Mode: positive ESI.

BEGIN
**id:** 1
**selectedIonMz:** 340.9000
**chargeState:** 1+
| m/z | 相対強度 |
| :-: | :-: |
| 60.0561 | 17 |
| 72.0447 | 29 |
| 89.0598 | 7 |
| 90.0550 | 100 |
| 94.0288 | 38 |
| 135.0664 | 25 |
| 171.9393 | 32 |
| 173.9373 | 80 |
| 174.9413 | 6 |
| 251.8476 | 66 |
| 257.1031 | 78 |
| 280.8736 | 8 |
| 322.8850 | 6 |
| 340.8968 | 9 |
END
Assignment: Fragments with one fitting formula: 90.0550 C3H8NO2+, 89.0598 C4H9O2+, 72.0447 C3H6NO+. Retention time: 2.3 min.

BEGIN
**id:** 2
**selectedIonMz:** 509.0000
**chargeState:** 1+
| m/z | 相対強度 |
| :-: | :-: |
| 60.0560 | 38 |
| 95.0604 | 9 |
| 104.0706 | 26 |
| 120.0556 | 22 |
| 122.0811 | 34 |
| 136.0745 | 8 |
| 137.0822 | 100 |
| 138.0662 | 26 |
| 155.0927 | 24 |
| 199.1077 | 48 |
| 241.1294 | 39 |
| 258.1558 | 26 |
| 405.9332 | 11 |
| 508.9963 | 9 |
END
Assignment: Fragments with one fitting formula: 155.0927 C6H11N4O+, 122.0811 C4H12NO3+, 104.0706 C4H10NO2+, 95.0604 C5H7N2+. Retention time: 2.1 min.

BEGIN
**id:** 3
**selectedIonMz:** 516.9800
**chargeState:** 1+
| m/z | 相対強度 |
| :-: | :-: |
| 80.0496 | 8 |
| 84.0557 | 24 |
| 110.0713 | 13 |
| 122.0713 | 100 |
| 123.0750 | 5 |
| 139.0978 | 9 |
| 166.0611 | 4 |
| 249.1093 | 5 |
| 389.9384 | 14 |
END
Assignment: Fragments with one fitting formula: 139.0978 C6H11N4+, 80.0496 C5H6N+. Retention time: 2.1 min.

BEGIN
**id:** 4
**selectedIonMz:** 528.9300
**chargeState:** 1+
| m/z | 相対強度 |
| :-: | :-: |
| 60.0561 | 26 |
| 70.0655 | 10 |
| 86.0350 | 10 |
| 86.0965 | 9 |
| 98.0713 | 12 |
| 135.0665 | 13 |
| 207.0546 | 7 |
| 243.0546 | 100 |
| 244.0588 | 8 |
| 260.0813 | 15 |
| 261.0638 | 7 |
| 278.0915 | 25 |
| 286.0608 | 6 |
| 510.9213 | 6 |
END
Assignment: Fragments with one fitting formula: 98.0713 C4H8N3+, 86.0965 C5H12N+, 70.0655 C4H8N+. Retention time: 2.1 min.

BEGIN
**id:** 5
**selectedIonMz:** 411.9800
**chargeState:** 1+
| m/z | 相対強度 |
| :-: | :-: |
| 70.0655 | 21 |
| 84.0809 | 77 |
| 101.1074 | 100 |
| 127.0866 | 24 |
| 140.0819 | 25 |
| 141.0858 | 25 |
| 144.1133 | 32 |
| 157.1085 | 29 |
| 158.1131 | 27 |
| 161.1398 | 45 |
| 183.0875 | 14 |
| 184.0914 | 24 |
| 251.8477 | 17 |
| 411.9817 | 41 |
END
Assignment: Fragments with one fitting formula: 161.1398 C6H17N4O+, 127.0866 C6H11N2O+, 101.1074 C5H13N2+, 84.0809 C5H10N+, 70.0655 C4H8N+. Possible markers: 84.0809 (lysine or pipecolate immonium), 70.0655 (proline immonium). Retention time: 2.2 min.

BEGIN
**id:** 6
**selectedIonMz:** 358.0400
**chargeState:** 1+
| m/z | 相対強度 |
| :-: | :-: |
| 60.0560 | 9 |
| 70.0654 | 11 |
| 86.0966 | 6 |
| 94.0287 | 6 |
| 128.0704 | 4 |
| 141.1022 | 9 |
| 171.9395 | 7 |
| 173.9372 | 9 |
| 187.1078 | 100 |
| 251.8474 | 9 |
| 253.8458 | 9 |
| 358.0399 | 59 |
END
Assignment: Ranked ion formulas (unconfirmed): C10H14N3NaO8P+ (score 0.71, explains 76%). The first would be C10H14N3O8P as [M+Na]+. If C10H14N3NaO8P+: fragment formulas: 141.1022 C7H13N2O+, 128.0704 C6H10NO2+, 94.0287 C5H4NO+, 86.0966 C5H12N+, 70.0654 C4H8N+. Retention time: 2.1 min.

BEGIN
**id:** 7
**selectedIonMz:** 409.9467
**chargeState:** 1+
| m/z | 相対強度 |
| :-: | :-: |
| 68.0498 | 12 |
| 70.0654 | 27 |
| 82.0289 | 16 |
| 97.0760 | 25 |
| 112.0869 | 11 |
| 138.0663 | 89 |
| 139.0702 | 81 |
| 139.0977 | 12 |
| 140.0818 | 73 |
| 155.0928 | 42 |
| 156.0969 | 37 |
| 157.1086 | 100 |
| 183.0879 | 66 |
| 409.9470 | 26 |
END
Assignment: Fragments with one fitting formula: 140.0818 C6H10N3O+, 139.0977 C6H11N4+, 112.0869 C5H10N3+, 97.0760 C5H9N2+, 82.0289 C4H4NO+, 70.0654 C4H8N+, 68.0498 C4H6N+. Possible markers: 70.0654 (proline immonium). Retention time: 2.3 min.

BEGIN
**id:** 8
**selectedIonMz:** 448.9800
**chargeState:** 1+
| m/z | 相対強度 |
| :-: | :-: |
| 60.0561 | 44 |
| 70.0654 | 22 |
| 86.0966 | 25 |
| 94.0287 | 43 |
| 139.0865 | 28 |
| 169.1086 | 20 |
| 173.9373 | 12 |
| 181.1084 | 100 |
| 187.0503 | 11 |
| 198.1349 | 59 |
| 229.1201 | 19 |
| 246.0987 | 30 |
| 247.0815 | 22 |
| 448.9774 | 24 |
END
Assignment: Fragments with one fitting formula: 86.0966 C5H12N+, 70.0654 C4H8N+. Possible markers: 86.0966 (leucine or isoleucine immonium), 70.0654 (proline immonium). Retention time: 2.2 min.

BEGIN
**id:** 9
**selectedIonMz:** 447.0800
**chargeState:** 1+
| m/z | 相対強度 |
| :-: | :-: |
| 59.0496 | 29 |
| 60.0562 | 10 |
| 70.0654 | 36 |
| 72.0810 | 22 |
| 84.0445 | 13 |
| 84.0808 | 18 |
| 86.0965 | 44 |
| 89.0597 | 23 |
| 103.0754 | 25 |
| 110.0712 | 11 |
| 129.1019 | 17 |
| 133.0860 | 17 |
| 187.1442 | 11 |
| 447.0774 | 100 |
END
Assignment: Fragments with one fitting formula: 133.0860 C6H13O3+, 110.0712 C5H8N3+, 103.0754 C5H11O2+, 89.0597 C4H9O2+, 86.0965 C5H12N+, 84.0808 C5H10N+, 84.0445 C4H6NO+, 72.0810 C4H10N+, 70.0654 C4H8N+, 59.0496 C3H7O+. Possible markers: 133.0860 (polyethylene glycol unit), 110.0712 (histidine immonium), 89.0597 (polyethylene glycol unit). Ranked ion formulas (unconfirmed): C15H19N4O10S+ (score 0.34, explains 92%); C19H19N4O5S2+ (score 0.09, explains 92%). Retention time: 2.1 min.

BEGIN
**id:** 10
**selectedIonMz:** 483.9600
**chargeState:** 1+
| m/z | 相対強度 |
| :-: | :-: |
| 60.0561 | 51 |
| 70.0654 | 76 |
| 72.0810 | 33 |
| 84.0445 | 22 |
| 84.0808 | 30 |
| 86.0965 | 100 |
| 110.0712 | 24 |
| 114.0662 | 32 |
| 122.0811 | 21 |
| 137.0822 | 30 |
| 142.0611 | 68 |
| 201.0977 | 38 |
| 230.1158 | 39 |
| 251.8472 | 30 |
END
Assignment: Fragments with one fitting formula: 122.0811 C4H12NO3+, 110.0712 C5H8N3+, 86.0965 C5H12N+, 84.0808 C5H10N+, 84.0445 C4H6NO+, 72.0810 C4H10N+, 70.0654 C4H8N+. Possible markers: 110.0712 (histidine immonium), 86.0965 (leucine or isoleucine immonium), 84.0808 (lysine or pipecolate immonium). Retention time: 2.3 min.

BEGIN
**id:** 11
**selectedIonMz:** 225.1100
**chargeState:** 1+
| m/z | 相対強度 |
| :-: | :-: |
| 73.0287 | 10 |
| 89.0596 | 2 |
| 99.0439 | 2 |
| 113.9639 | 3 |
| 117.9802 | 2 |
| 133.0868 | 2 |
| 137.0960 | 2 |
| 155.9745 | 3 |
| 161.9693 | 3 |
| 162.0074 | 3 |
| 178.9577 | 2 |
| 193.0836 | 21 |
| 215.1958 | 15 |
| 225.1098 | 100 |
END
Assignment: Neutral losses: CH4O to 193.0836. Fragments with one fitting formula: 133.0868 C6H13O3+, 89.0596 C4H9O2+, 73.0287 C3H5O2+. Retention time: 2.1 min.

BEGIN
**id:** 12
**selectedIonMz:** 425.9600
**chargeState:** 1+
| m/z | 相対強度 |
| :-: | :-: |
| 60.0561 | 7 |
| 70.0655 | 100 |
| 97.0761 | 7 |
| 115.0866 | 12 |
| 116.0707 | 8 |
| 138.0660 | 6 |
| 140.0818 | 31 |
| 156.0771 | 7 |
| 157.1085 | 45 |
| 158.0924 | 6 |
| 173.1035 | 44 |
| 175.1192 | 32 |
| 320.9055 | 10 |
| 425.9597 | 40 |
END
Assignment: Fragments with one fitting formula: 140.0818 C6H10N3O+, 138.0660 C6H8N3O+, 116.0707 C5H10NO2+, 115.0866 C5H11N2O+, 97.0761 C5H9N2+, 70.0655 C4H8N+. Possible markers: 70.0655 (proline immonium). Retention time: 2.2 min.

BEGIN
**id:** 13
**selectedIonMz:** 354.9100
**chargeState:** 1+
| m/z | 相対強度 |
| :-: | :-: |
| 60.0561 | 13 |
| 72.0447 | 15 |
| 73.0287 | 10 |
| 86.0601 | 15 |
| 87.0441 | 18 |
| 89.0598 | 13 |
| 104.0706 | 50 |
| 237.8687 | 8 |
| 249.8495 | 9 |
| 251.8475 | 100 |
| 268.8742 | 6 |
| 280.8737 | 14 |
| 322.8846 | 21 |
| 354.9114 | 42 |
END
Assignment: Neutral losses: CH4O to 322.8846. Fragments with one fitting formula: 104.0706 C4H10NO2+, 89.0598 C4H9O2+, 87.0441 C4H7O2+, 86.0601 C4H8NO+, 73.0287 C3H5O2+, 72.0447 C3H6NO+. Retention time: 2.2 min.

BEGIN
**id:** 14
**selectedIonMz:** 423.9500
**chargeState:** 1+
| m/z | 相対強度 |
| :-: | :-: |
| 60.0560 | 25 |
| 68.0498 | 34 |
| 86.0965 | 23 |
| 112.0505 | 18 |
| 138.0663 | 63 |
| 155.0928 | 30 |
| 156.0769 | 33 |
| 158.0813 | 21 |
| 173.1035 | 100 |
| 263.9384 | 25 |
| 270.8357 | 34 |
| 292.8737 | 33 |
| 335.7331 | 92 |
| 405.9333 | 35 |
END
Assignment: Fragments with one fitting formula: 158.0813 C7H12NO3+, 112.0505 C4H6N3O+, 86.0965 C5H12N+, 68.0498 C4H6N+. Possible markers: 86.0965 (leucine or isoleucine immonium). Retention time: 2.1 min.

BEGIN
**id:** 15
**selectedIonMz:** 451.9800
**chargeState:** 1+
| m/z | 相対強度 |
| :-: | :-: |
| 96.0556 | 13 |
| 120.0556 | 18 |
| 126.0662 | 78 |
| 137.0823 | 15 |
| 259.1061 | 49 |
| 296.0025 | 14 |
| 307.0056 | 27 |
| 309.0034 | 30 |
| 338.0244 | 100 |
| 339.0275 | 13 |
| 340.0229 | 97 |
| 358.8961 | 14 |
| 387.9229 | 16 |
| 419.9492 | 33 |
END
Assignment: Fragments with one fitting formula: 126.0662 C5H8N3O+. Retention time: 2.2 min.

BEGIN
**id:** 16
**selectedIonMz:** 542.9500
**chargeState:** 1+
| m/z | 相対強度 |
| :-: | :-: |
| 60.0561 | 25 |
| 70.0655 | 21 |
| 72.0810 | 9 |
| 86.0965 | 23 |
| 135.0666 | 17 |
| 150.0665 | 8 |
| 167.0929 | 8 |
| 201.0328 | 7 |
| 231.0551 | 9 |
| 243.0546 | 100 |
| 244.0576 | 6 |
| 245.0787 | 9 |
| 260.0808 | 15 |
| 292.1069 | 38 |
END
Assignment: Fragments with one fitting formula: 86.0965 C5H12N+, 72.0810 C4H10N+, 70.0655 C4H8N+. Possible markers: 86.0965 (leucine or isoleucine immonium), 70.0655 (proline immonium). Retention time: 2.2 min.

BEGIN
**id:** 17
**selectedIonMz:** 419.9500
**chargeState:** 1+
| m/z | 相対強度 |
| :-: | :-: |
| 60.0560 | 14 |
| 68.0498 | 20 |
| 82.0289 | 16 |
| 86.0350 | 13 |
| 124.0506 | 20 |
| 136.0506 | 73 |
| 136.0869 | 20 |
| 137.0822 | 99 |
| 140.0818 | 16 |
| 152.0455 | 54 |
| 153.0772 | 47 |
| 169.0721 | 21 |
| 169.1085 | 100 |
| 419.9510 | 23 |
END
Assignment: Fragments with one fitting formula: 140.0818 C6H10N3O+, 136.0869 C7H10N3+, 82.0289 C4H4NO+, 68.0498 C4H6N+. Retention time: 2.2 min.

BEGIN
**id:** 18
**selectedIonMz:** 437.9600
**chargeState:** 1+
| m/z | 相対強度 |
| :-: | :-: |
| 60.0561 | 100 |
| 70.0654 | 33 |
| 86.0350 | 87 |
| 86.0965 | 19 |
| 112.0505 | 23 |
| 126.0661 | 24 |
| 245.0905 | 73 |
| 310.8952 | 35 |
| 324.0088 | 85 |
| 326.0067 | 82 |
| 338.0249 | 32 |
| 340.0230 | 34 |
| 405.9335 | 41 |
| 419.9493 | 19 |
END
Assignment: Neutral losses: H2O to 419.9493, CH4O to 405.9335. Fragments with one fitting formula: 126.0661 C5H8N3O+, 112.0505 C4H6N3O+, 86.0965 C5H12N+, 70.0654 C4H8N+. Possible markers: 86.0965 (leucine or isoleucine immonium), 70.0654 (proline immonium). Retention time: 2.1 min.

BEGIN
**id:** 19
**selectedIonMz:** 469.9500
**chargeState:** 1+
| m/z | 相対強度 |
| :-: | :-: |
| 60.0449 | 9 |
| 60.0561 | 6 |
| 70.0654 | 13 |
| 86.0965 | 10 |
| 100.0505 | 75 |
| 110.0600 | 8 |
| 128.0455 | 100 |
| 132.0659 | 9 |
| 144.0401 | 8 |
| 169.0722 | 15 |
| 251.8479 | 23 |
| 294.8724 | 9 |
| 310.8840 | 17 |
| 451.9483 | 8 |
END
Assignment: Fragments with one fitting formula: 132.0659 C5H10NO3+, 100.0505 C3H6N3O+, 86.0965 C5H12N+, 70.0654 C4H8N+, 60.0449 C2H6NO+. Retention time: 2.2 min.

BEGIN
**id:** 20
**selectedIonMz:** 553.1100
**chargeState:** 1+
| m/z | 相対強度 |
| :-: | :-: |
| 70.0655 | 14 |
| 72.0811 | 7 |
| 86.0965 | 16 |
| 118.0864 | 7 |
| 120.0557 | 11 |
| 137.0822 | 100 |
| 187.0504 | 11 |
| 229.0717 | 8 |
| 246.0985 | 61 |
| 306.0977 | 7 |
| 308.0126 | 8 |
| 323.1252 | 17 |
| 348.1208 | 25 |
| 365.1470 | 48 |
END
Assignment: Fragments with one fitting formula: 118.0864 C5H12NO2+, 86.0965 C5H12N+, 72.0811 C4H10N+, 70.0655 C4H8N+. Possible markers: 86.0965 (leucine or isoleucine immonium). Retention time: 2.3 min.

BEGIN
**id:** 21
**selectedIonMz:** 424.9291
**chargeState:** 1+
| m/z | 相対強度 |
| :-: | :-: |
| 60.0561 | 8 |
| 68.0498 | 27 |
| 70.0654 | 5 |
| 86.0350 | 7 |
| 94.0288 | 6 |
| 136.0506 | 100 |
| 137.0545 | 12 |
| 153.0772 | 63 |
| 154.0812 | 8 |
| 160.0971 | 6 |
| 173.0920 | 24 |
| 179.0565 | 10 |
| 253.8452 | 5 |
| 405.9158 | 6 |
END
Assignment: Fragments with one fitting formula: 173.0920 C7H13N2O3+, 160.0971 C7H14NO3+, 94.0288 C5H4NO+, 68.0498 C4H6N+. Retention time: 2.2 min.

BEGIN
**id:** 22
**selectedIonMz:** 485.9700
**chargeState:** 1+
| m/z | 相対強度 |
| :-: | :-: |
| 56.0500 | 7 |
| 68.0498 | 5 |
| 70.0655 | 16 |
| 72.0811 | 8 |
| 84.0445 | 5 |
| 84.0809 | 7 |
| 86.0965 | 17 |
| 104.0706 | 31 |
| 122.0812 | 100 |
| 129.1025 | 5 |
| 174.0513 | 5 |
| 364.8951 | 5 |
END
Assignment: Fragments with one fitting formula: 129.1025 C6H13N2O+, 122.0812 C4H12NO3+, 104.0706 C4H10NO2+, 86.0965 C5H12N+, 84.0809 C5H10N+, 84.0445 C4H6NO+, 72.0811 C4H10N+, 70.0655 C4H8N+, 68.0498 C4H6N+, 56.0500 C3H6N+. Possible markers: 86.0965 (leucine or isoleucine immonium), 70.0655 (proline immonium). Retention time: 2.1 min.

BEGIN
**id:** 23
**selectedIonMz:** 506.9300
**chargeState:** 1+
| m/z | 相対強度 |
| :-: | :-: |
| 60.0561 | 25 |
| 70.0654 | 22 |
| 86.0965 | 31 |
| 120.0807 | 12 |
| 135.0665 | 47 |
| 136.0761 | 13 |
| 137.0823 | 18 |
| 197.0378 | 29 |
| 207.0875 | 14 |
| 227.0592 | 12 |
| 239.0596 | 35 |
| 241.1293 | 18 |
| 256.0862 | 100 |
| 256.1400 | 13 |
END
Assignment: Fragments with one fitting formula: 136.0761 C8H10NO+, 120.0807 C8H10N+, 86.0965 C5H12N+, 70.0654 C4H8N+. Possible markers: 86.0965 (leucine or isoleucine immonium), 70.0654 (proline immonium). Retention time: 2.2 min.

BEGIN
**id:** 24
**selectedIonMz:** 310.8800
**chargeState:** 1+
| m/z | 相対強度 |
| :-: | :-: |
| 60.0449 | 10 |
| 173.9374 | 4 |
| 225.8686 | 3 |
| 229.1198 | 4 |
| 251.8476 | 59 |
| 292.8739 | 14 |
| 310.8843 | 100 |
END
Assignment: Reads as inorganic or metal-containing ion. Retention time: 2.2 min.

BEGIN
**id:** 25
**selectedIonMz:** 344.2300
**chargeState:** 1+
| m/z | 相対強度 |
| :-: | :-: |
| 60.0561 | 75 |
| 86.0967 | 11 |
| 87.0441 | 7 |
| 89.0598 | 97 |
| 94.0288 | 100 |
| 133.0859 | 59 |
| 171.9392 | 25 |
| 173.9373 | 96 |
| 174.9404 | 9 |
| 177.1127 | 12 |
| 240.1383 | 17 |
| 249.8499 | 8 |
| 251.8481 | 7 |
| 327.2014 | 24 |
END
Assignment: Fragments with one fitting formula: 94.0288 C5H4NO+, 89.0598 C4H9O2+, 87.0441 C4H7O2+, 86.0967 C5H12N+. Possible markers: 89.0598 (polyethylene glycol unit). Retention time: 2.3 min.

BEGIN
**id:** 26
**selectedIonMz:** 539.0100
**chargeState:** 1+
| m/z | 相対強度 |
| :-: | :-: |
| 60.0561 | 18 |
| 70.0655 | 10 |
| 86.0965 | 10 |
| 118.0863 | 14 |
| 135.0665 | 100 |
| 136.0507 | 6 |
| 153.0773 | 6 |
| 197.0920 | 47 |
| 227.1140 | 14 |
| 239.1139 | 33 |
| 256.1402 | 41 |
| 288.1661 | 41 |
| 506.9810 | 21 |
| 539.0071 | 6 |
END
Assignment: Fragments with one fitting formula: 118.0863 C5H12NO2+, 86.0965 C5H12N+, 70.0655 C4H8N+. Retention time: 2.1 min.

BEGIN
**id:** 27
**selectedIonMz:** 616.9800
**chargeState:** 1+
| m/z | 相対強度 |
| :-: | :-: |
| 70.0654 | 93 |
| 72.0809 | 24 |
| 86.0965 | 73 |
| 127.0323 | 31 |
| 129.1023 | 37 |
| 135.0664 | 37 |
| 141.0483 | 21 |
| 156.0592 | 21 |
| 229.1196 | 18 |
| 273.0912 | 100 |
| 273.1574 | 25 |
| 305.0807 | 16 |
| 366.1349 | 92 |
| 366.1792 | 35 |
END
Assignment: Fragments with one fitting formula: 129.1023 C6H13N2O+, 86.0965 C5H12N+, 72.0809 C4H10N+, 70.0654 C4H8N+. Possible markers: 86.0965 (leucine or isoleucine immonium), 70.0654 (proline immonium). Retention time: 2.1 min.

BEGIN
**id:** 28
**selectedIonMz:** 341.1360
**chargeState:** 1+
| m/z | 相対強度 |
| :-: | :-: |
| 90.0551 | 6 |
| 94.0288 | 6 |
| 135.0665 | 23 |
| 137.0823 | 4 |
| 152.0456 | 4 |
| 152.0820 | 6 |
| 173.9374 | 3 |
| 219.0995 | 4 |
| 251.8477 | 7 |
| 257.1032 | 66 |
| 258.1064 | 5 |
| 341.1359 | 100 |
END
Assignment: C16H17N6O3+; most likely C16H16N6O3 as [M+H]+. No structure assigned. Retention time: 2.2 min.
Peaks:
m/z 90.0551 C3H8NO2+
m/z 94.0288 C5H4NO+
m/z 135.0665 C6H7N4+
m/z 137.0823 C6H9N4+
m/z 152.0456 C6H6N3O2+
m/z 152.0820 C7H10N3O+
m/z 219.0995 C9H11N6O+
m/z 257.1032 C13H13N4O2+
m/z 341.1359 C16H17N6O3+ (precursor)
Candidates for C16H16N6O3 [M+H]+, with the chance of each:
clathridimine, CN1C(=N)NC(=Nc2nc(Cc3ccc4c(c3)OCO4)cn2C)C1=O (0.24)
Cc1noc(CNc2ncc(Cc3ccc4c(c3)OCO4)c(N)n2)n1 (in silico) (0.05)
not listed (0.71)

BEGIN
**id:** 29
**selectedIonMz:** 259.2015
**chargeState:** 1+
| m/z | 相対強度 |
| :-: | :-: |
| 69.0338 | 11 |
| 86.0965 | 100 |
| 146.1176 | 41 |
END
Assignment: Tentatively Leu-leu-ome, COC(=O)C(CC(C)C)NC(=O)C(N)CC(C)C or a related isomer (C13H26N2O3, [M+H]+). Likely class: Carboxylic acids and derivatives. Retention time: 2.2 min.
Peaks:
m/z 69.0338 C4H5O+
m/z 86.0965 C5H12N+
m/z 146.1176 C7H16NO2+
Candidates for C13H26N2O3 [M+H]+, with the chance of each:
Leu-leu-ome, COC(=O)C(CC(C)C)NC(=O)C(N)CC(C)C (0.52)
not listed (0.48)

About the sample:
Source given for the study: environmental samples
Instrument: Q Exactive
Preparation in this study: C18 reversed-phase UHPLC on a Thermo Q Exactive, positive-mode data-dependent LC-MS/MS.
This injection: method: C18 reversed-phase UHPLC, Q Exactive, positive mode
Data set: EMP 500 Metabolomics
